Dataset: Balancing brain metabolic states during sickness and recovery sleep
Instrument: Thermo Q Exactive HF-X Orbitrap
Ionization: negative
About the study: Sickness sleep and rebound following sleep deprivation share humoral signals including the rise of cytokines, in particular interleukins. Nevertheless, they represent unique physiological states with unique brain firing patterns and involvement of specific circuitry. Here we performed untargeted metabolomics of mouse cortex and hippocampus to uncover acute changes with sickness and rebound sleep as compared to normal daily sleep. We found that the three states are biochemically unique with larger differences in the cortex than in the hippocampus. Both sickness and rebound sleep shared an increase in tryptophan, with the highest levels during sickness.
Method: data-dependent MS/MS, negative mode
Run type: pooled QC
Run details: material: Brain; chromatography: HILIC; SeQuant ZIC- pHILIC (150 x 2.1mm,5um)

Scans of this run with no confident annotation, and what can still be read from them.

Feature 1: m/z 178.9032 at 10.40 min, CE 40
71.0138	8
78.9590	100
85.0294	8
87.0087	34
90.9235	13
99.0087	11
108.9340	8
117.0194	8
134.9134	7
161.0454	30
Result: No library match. No confident formula. The spectrum may be mixed.

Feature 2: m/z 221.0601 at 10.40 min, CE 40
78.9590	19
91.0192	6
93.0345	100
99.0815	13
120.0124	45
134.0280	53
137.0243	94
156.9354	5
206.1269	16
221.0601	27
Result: Tentatively Cystathionine, NC(CCSCC(N)C(=O)O)C(=O)O or a related isomer (C7H14N2O4S, [M-H]-). Class: Carboxylic acids and derivatives. The spectrum may be mixed.
Peak formulas, by exact mass: m/z 93.0345 C6H5O-; m/z 99.0815 C6H11O-; m/z 120.0124 C3H6NO2S-; m/z 134.0280 C4H8NO2S- (C3H5NO2 lost); m/z 137.0243 C7H5O3- (H8N2OS lost); m/z 221.0601 C7H13N2O4S- (precursor)
Candidates for C7H14N2O4S [M-H]-, with the chance of each: Cystathionine, NC(CCSCC(N)C(=O)O)C(=O)O (47%); other (53%)

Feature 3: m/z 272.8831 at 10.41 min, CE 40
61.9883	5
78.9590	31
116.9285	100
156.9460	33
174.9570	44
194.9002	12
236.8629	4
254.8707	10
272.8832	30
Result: Likely inorganic or metal-containing ion. The spectrum may be mixed.

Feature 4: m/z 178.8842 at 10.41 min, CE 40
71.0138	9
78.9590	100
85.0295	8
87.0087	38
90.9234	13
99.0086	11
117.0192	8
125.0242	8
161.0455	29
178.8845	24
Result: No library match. No confident formula. The spectrum may be mixed.

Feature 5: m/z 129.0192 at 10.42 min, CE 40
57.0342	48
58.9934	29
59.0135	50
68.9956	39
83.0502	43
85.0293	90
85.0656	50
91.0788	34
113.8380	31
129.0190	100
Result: Ion formula C5H5O4-; adduct and structure open. The spectrum may be mixed.

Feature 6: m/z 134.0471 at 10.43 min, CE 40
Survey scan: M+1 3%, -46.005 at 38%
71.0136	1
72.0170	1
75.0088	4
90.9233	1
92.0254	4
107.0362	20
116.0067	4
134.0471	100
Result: Ion formula C5H4N5-; adduct and structure open. This scan alone may not settle the call.
Peak formulas, by exact mass: m/z 92.0254 C4H2N3- (CH2N2 lost); m/z 107.0362 C4H3N4- (HCN lost); m/z 134.0471 C5H4N5- (precursor)

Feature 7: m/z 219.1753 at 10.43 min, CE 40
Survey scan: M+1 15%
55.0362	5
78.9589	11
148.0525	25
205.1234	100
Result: Best ion formula, uncertain: C15H23O-. Much of the strong signal is not assigned to this ion.

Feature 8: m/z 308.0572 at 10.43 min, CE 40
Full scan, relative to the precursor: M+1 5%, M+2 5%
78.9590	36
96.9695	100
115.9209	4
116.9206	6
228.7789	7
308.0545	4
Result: Likely inorganic or metal-containing ion.

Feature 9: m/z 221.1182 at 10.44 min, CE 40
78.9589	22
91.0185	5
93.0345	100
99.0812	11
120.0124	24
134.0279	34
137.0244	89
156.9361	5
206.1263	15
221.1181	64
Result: Ion C13H17O3-, likely [M-H]- of C13H18O3; structure open. Class: Benzene and substituted derivatives. This scan alone may not settle the call. The spectrum may be mixed.
Peak formulas, by exact mass: m/z 93.0345 C6H5O-; m/z 99.0812 C6H11O-; m/z 137.0244 C7H5O3- (C6H12 lost); m/z 221.1181 C13H17O3- (precursor)
Candidates for C13H18O3 [M-H]-, with the chance of each: Hexyl salicylate, CCCCCCOC(=O)c1ccccc1O (44%); 2-methylpentyl 2-hydroxybenzoate, CCCC(C)COC(=O)c1ccccc1O (7%); hexan-2-yl 2-hydroxybenzoate, CCCCC(C)OC(=O)c1ccccc1O (6%); 3-methylpentan-2-yl 2-hydroxybenzoate, CCC(C)C(C)OC(=O)c1ccccc1O (4%); 2,3-dimethylbutyl 2-hydroxybenzoate, CC(C)C(C)COC(=O)c1ccccc1O (3%); other (36%)

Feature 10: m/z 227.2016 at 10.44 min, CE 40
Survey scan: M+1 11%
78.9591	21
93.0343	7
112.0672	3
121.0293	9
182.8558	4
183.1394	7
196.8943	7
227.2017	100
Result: Best ion formula, uncertain: C14H27O2-.

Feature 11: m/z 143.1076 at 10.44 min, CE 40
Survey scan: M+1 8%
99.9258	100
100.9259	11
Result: Ion C8H15O2-, likely [M-H]- of C8H16O2; structure open. Much of the strong signal is not assigned to this ion.

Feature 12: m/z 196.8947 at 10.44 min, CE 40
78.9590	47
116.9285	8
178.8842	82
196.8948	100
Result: Likely inorganic or metal-containing ion.

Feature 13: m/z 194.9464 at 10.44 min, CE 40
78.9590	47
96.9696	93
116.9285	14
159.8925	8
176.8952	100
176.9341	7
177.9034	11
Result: Likely inorganic or metal-containing ion. The spectrum may be mixed.

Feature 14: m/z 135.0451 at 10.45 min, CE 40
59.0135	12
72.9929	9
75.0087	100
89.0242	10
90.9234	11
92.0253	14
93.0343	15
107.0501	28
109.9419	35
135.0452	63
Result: Ion C8H7O2-, likely [M-H]- of C8H8O2; structure open. The spectrum may be mixed.

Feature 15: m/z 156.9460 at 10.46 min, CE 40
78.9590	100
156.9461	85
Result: Likely inorganic or metal-containing ion. The spectrum may be mixed.

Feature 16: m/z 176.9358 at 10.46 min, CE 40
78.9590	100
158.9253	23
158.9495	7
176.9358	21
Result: Likely inorganic or metal-containing ion.

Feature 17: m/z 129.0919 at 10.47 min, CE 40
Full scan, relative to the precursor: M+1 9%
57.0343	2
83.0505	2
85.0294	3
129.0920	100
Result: Ion C7H13O2-, likely [M-H]- of C7H14O2; structure open.
Peak formulas, by exact mass: m/z 57.0343 C3H5O- (C4H8O lost); m/z 83.0505 C5H7O- (C2H6O lost); m/z 85.0294 C4H5O2- (C3H8 lost); m/z 129.0920 C7H13O2- (precursor)
Candidates for C7H14O2 [M-H]-, with the chance of each: pentyl acetate, CCCCCOC(C)=O (14%); other (86%)

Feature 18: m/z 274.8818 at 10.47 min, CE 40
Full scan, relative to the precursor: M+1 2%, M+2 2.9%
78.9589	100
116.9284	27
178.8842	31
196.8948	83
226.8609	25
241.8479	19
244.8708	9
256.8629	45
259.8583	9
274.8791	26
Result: Likely inorganic or metal-containing ion.

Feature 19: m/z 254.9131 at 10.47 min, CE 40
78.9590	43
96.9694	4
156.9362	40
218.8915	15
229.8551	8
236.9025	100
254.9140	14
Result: Likely inorganic or metal-containing ion. The spectrum may be mixed.

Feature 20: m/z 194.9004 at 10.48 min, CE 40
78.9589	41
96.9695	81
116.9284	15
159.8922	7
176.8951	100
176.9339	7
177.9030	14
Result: Likely inorganic or metal-containing ion. The spectrum may be mixed.

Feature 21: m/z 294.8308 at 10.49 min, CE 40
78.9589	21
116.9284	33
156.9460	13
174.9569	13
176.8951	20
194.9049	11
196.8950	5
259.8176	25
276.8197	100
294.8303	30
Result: Likely inorganic or metal-containing ion.

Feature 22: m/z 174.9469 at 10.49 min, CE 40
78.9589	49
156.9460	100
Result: Likely inorganic or metal-containing ion. The spectrum may be mixed.

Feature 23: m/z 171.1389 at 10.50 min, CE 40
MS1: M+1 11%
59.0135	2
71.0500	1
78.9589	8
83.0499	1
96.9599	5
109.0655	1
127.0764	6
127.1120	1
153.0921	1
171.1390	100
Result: Ion C10H19O2-, likely [M-H]- of C10H20O2; structure open.

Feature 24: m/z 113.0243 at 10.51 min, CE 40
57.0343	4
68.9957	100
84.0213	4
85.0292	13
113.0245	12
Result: Ion C5H5O3-, likely [M-H]- of C5H6O3; structure open. Much of the strong signal is not assigned to this ion. The spectrum may be mixed.

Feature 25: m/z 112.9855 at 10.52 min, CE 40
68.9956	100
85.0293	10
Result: Tentatively Trifluoroacetic acid, O=C(O)C(F)(F)F or a related isomer (C2HF3O2, [M-H]-). Class: Carboxylic acids and derivatives. The spectrum may be mixed.
Peak formulas, by exact mass: m/z 68.9956 CF3- (CO2 lost)
Candidates for C2HF3O2 [M-H]-, with the chance of each: Trifluoroacetic acid, O=C(O)C(F)(F)F (49%); other (51%)

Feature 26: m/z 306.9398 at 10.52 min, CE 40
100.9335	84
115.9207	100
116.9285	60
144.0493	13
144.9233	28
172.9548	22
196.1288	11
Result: Likely inorganic or metal-containing ion.

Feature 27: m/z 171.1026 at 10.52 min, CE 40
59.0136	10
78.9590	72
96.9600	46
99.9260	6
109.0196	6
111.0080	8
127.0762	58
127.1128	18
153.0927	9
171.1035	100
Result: Ion formula C9H15O3-; adduct and structure open. The spectrum may be mixed.

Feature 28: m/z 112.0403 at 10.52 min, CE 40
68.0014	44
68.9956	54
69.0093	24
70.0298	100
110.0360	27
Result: Ion C5H6NO2-, likely [M-H]- of C5H7NO2; structure open. The spectrum may be mixed.

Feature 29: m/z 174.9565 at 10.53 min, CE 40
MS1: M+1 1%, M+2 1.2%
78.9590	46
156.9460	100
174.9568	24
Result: [M-H]- of CH6O6P2, probably Medronic acid, O=P(O)(O)CP(=O)(O)O. Class: Organic phosphonic acids and derivatives.
Peak formulas, by exact mass: m/z 78.9590 O3P- metaphosphate; m/z 156.9460 CH3O5P2- (H2O lost); m/z 174.9568 CH5O6P2- (precursor)
Candidates for CH6O6P2 [M-H]-, with the chance of each: Medronic acid, O=P(O)(O)CP(=O)(O)O (81%); other (19%)

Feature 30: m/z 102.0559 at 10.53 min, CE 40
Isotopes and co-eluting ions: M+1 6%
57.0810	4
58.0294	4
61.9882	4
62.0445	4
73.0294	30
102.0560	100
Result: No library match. Ranked ion formulas (unconfirmed): C4H8NO2- (55% of fragment height). If C4H8NO2-: fragments: 73.0294 C3H5O2-, 58.0294 C2H4NO-.
